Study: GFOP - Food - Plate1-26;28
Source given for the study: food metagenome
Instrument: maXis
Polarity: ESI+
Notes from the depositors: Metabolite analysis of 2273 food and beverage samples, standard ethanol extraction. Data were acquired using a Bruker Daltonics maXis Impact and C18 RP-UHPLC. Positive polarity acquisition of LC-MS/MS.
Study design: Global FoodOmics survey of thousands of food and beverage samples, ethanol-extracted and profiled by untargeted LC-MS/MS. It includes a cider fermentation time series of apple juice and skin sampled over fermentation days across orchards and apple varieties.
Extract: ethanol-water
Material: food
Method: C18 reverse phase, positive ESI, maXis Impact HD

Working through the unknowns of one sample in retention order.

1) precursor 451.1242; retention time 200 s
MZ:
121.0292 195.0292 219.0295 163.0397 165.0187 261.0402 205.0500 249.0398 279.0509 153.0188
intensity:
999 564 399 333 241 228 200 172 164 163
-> Tentatively 6C-glucosyl-2-hydroxynaringenin, O=C(CC(=O)c1c(O)cc(O)c(C2OC(CO)C(O)C(O)C2O)c1O)c1ccc(O)cc1 (C21H22O11, [M+H]+).
Assigned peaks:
  121.0292: C7H5O2+
  153.0188: C7H5O4+
  163.0397: C9H7O3+
  165.0187: C8H5O4+
  195.0292: C9H7O5+
  205.0500: C11H9O4+
  219.0295: C11H7O5+
  249.0398: C12H9O6+
  261.0402: C13H9O6+
  279.0509: C13H11O7+
Chance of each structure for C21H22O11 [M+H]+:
  6C-glucosyl-2-hydroxynaringenin, O=C(CC(=O)c1c(O)cc(O)c(C2OC(CO)C(O)C(O)C2O)c1O)c1ccc(O)cc1 0.56
  O=C1CC(O)(c2ccc(O)cc2)Oc2c1c(O)cc(O)c2C1OC(CO)C(O)C(O)C1O 0.05
  something else 0.39

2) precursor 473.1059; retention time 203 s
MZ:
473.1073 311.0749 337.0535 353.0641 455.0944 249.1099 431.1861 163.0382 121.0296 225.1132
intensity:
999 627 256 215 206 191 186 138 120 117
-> No confident formula. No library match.

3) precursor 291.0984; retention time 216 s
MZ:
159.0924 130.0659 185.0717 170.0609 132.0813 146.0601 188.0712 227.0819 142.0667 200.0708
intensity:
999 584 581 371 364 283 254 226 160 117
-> Tentatively Malonyltryptophan, O=C(O)CC(=O)NC(Cc1c[nH]c2ccccc12)C(=O)O (C14H14N2O5, [M+H]+).
Assigned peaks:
  130.0659: C9H8N+
  132.0813: C9H10N+
  142.0667: C10H8N+
  146.0601: C9H8NO+
  159.0924: C10H11N2+
  170.0609: C11H8NO+
  185.0717: C11H9N2O+
  188.0712: C11H10NO2+
  200.0708: C12H10NO2+ loss of C2H5NO3
  227.0819: C13H11N2O2+ loss of CH2O2 + H2O
Chance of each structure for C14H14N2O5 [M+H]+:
  Malonyltryptophan, O=C(O)CC(=O)NC(Cc1c[nH]c2ccccc12)C(=O)O 0.66
  something else 0.34

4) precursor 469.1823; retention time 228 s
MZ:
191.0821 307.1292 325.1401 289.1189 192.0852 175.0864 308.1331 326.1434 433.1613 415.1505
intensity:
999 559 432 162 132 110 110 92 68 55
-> Tentative composition C21H29N2O10+.
Assigned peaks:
  175.0864: C10H11N2O+
  191.0821: C10H11N2O2+
  289.1189: C15H17N2O4+
  307.1292: C15H19N2O5+
  325.1401: C15H21N2O6+
  415.1505: C21H23N2O7+ loss of 3 H2O
  433.1613: C21H25N2O8+ loss of 2 H2O

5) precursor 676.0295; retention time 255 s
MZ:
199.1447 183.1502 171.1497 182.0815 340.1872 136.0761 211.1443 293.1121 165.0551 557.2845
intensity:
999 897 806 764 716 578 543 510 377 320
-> No confident formula. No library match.

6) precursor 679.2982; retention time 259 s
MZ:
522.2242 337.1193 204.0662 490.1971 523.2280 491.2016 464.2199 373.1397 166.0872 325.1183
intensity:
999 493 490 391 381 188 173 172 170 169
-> Tentatively Hv-NCC-1, COC(=O)C1C(=O)c2c([nH]c(Cc3[nH]c(C=O)c(C)c3CCO)c2C)C1c1[nH]c(CC2NC(=O)C(C(O)CO)=C2C)c(C)c1CCC(=O)O (C35H42N4O10, [M+H]+). Class: Tetrapyrroles and derivatives.
Assigned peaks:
  166.0872: C9H12NO2+
  204.0662: C11H10NO3+
  325.1183: C18H17N2O4+
  337.1193: C19H17N2O4+
  373.1397: C19H21N2O6+
  464.2199: C26H30N3O5+
  522.2242: C28H32N3O7+
Chance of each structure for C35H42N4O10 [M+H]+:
  Hv-NCC-1, COC(=O)C1C(=O)c2c([nH]c(Cc3[nH]c(C=O)c(C)c3CCO)c2C)C1c1[nH]c(CC2NC(=O)C(C(O)CO)=C2C)c(C)c1CCC(=O)O 0.66
  something else 0.34

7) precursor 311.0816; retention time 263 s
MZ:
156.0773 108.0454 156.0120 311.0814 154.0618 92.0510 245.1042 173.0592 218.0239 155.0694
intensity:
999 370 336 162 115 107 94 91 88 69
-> Likely Sulfadimethoxine, COc1cc(NS(=O)(=O)c2ccc(N)cc2)nc(OC)n1 (C12H14N4O4S, [M+H]+).
Assigned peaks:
  108.0454: C6H6NO+
  154.0618: C6H8N3O2+ (piece *Nc1cc(OC)nc(OC)n1)
  156.0120: C6H6NO2S+ (piece *S(=O)(=O)c1ccc(N)cc1)
  156.0773: C6H10N3O2+ (piece *Nc1cc(OC)nc(OC)n1)
  218.0239: C6H8N3O4S+ (piece *S(=O)(=O)Nc1cc(OC)nc(OC)n1)
  245.1042: C12H13N4O2+ loss of H2O2S
  311.0814: C12H15N4O4S+ (precursor)
Chance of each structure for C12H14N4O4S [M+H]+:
  Sulfadimethoxine, COc1cc(NS(=O)(=O)c2ccc(N)cc2)nc(OC)n1 0.79
  sulphamoprine, COc1cc(OC)nc(NS(=O)(=O)c2ccc(N)cc2)n1 0.09
  Sulfadoxine, COc1ncnc(NS(=O)(=O)c2ccc(N)cc2)c1OC 0.05
  something else 0.07

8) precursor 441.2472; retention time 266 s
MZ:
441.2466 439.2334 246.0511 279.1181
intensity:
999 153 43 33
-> Ion formula C21H38NaO8+; adduct and structure open. This scan alone may not settle the call.

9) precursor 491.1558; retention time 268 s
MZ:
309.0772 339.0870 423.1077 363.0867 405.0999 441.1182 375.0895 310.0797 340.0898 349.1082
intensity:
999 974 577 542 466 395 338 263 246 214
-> Ion C24H27O11+, likely [M+H]+ of C24H26O11; structure open.
Assigned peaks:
  309.0772: C18H13O5+
  339.0870: C19H15O6+
  349.1082: C21H17O5+
  363.0867: C21H15O6+
  375.0895: C22H15O6+
  405.0999: C23H17O7+ loss of CH10O4
  423.1077: C23H19O8+ loss of CH8O3
  441.1182: C23H21O9+ loss of CH6O2

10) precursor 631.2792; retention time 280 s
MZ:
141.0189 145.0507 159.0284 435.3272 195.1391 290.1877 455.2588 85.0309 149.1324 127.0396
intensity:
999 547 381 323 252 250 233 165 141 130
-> Low-mass fragments fit 149.1324 C11H17+, 127.0396 C6H7O3+. No confident formula. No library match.

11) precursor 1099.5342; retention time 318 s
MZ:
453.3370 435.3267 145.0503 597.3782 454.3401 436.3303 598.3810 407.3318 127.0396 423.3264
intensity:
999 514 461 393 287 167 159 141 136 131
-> Tentative composition C54H83O23+.
Assigned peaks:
  127.0396: C6H7O3+
  145.0503: C6H9O4+
  407.3318: C29H43O+
  423.3264: C29H43O2+
  435.3267: C30H43O2+
  453.3370: C30H45O3+

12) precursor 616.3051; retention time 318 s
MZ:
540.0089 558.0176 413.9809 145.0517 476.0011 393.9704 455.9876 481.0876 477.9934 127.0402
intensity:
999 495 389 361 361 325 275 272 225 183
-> Tentative composition C23H46N5O14+. Some main peaks are unassigned, so the spectrum may be mixed.

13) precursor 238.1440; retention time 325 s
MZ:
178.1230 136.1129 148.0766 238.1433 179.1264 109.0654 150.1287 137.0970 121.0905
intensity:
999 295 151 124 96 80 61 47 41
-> Ion C13H20NO3+, likely [M+H]+ of C13H19NO3; structure open.
Assigned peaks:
  109.0654: C7H9O+
  136.1129: C9H14N+
  137.0970: C9H13O+
  148.0766: C9H10NO+ loss of C4H10O2
  150.1287: C10H16N+ loss of C3H4O3
  178.1230: C11H16NO+ loss of C2H4O2
  238.1433: C13H20NO3+ (precursor)

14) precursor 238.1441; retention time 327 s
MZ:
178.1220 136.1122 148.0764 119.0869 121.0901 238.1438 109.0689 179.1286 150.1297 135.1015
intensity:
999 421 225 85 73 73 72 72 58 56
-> Ion formula C13H20NO3+; adduct and structure open. This scan alone may not settle the call.

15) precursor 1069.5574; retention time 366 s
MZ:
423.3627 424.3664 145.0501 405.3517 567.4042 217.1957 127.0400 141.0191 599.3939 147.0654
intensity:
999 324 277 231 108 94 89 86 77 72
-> [M+H]+ of C54H84O21; probably Soyasaponin bg, CC1=C(O)C(=O)CC(OC2CC(C)(C)CC3C4=CCC5C6(C)CCC(OC7OC(C(=O)O)C(O)C(O)C7OC7OC(CO)C(O)C(O)C7OC7OC(C)C(O)C(O)C7O)C(C)(CO)C6CCC5(C)C4(C)CCC23C)O1 or a near isomer.
Assigned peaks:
  127.0400: C6H7O3+
  141.0191: C6H5O4+
  145.0501: C6H9O4+
  147.0654: C6H11O4+
  217.1957: C16H25+
  405.3517: C30H45+
  423.3627: C30H47O+
  599.3939: C36H55O7+
Chance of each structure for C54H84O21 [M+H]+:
  Soyasaponin bg, CC1=C(O)C(=O)CC(OC2CC(C)(C)CC3C4=CCC5C6(C)CCC(OC7OC(C(=O)O)C(O)C(O)C7OC7OC(CO)C(O)C(O)C7OC7OC(C)C(O)C(O)C7O)C(C)(CO)C6CCC5(C)C4(C)CCC23C)O1 0.72
  something else 0.28

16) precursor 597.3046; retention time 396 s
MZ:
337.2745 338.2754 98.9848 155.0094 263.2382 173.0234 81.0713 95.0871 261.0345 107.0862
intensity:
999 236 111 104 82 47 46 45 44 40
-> A weak lead: LPI 18:2, C27H49O12P, [M+H]+.
Assigned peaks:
  98.9848: H4O4P+
  107.0862: C8H11+
  263.2382: C18H31O+
  337.2745: C21H37O3+

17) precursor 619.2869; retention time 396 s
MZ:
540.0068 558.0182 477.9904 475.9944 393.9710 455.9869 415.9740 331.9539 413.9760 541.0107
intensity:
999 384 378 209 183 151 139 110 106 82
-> Ion formula C27H49NaO12P+; adduct and structure open. This scan alone may not settle the call. Some main peaks are unassigned, so the spectrum may be mixed.

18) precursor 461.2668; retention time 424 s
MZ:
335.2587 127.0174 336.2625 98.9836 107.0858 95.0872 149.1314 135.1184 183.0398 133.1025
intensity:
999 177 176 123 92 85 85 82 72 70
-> [M+H]+ of C23H41O7P; a weak lead is CCC=CCC=CCC=CCCCCCCCC(=O)OCC(O)COP(=O)(O)OCC or something close to it. This scan alone may not settle the call.
Assigned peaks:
  98.9836: H4O4P+
  107.0858: C8H11+
  133.1025: C10H13+
  135.1184: C10H15+
  335.2587: C21H35O3+
Chance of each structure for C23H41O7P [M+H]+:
  CCC=CCC=CCC=CCCCCCCCC(=O)OCC(O)COP(=O)(O)OCC 0.39
  CCC=CCC=CCC=CCCCCCCCC(=O)OC(CO)COP(=O)(O)OCC (in silico) 0.03
  something else 0.58

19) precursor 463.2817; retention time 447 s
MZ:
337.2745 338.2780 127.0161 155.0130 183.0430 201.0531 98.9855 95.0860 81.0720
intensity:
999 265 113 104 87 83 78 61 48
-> [M+H]+ of C23H43O7P; a weak lead is CCCCCC=CCC=CCCCCCCCC(=O)OCC(O)COP(=O)(O)OCC or something close to it. Class: Glycerophospholipids.
Assigned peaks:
  95.0860: C7H11+
  98.9855: H4O4P+
  127.0161: C2H8O4P+
  183.0430: C5H12O5P+
  201.0531: C5H14O6P+
  337.2745: C21H37O3+
Chance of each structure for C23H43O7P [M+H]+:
  CCCCCC=CCC=CCCCCCCCC(=O)OCC(O)COP(=O)(O)OCC 0.41
  CCCCCC=CCC=CCCCCCCCC(=O)OC(CO)COP(=O)(O)OCC (in silico) 0.05
  something else 0.54

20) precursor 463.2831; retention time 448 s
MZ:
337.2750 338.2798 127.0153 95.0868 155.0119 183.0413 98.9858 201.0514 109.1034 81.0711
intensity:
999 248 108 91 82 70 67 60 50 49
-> [M+H]+ of C23H43O7P; a weak lead is CCCCCC=CCC=CCCCCCCCC(=O)OCC(O)COP(=O)(O)OCC or something close to it.
Assigned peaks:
  81.0711: C6H9+
  95.0868: C7H11+
  127.0153: C2H8O4P+
  155.0119: C3H8O5P+
  337.2750: C21H37O3+
Chance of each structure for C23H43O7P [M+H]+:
  CCCCCC=CCC=CCCCCCCCC(=O)OCC(O)COP(=O)(O)OCC 0.41
  CCCCCC=CCC=CCCCCCCCC(=O)OC(CO)COP(=O)(O)OCC (in silico) 0.05
  something else 0.54

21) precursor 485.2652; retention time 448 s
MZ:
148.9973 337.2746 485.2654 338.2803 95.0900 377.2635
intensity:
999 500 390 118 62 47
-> [M+Na]+ of C23H43O7P; a weak lead is CCCCCC=CCC=CCCCCCCCC(=O)OCC(O)COP(=O)(O)OCC or something close to it.
Assigned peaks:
  148.9973: C2H7NaO4P+
  485.2654: C23H43NaO7P+ (precursor)
Chance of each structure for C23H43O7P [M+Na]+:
  CCCCCC=CCC=CCCCCCCCC(=O)OCC(O)COP(=O)(O)OCC 0.35
  CCCCCC=CCC=CCCCCCCCC(=O)OCC(O)COP(=O)(OC)OC (in silico) 0.07
  something else 0.58

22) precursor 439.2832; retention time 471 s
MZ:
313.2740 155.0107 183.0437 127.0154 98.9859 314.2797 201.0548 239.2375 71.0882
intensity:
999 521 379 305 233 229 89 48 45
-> [M+H]+ of C21H43O7P; a weak lead is CCCCCCCCCCCCCCCC(=O)OCC(O)COP(=O)(O)OCC or something close to it.
Assigned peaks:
  127.0154: C2H8O4P+
  155.0107: C3H8O5P+
  239.2375: C16H31O+
  313.2740: C19H37O3+
Chance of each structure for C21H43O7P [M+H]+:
  CCCCCCCCCCCCCCCC(=O)OCC(O)COP(=O)(O)OCC 0.69
  CCCCCCCCCCCCCCCC(=O)OCC(O)COP(=O)(OC)OC 0.07
  something else 0.24

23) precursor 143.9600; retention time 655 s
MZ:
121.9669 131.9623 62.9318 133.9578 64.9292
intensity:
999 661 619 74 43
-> Likely inorganic or metal-containing ion.

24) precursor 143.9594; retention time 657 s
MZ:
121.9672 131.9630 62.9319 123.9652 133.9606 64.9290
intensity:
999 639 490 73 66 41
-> Likely inorganic or metal-containing ion.

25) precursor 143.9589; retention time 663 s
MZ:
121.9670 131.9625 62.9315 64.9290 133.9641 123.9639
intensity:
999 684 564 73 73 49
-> Likely inorganic or metal-containing ion.

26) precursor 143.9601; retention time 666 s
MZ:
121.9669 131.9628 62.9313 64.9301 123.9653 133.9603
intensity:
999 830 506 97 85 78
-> Likely inorganic or metal-containing ion.

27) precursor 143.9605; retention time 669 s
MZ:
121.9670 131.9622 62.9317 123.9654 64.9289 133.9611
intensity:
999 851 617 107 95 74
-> Likely inorganic or metal-containing ion.

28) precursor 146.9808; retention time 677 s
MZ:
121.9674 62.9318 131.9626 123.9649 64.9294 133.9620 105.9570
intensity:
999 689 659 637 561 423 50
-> Likely inorganic or metal-containing ion.

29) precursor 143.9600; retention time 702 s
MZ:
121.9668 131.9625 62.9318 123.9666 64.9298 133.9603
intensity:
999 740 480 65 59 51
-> Likely inorganic or metal-containing ion.

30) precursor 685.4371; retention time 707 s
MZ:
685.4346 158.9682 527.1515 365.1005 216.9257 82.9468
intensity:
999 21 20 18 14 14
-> Ion formula C42H63NaO4P+; adduct and structure open. This ion alone may not settle the call.
